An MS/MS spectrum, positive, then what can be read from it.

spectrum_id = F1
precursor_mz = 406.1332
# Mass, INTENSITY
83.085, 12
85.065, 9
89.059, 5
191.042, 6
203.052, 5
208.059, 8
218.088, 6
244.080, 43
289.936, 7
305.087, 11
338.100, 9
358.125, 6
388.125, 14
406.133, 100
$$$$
Tentatively Gal.beta.1-4GlcNAc, CC(=O)NC1C(O)OC(CO)C(OC2OC(CO)C(O)C(O)C2O)C1O or a related isomer (C14H25NO11, [M+Na]+). (p = 0.51).
Possible structures for C14H25NO11 [M+Na]+ (probability): Glycan Lacto-N-biose, CC(=O)NC1C(O)OC(CO)C(O)C1OC1OC(CO)C(O)C(O)C1O 0.18; CC(=O)NC1C(CO)OC(O)C(O)C1OC1OC(CO)C(O)C(O)C1O 0.09; Gal.beta.1-4GlcNAc, CC(=O)NC1C(O)OC(CO)C(OC2OC(CO)C(O)C(O)C2O)C1O 0.07; something else 0.66
Assigned peaks: 406.133 = C14H25NNaO11+ (precursor); 305.087 = C12H17O9+; 244.080 = C8H15NNaO6+; 203.052 = C6H12NaO6+; 89.059 = C4H9O2+; 85.065 = C5H9O+; 83.085 = C6H11+
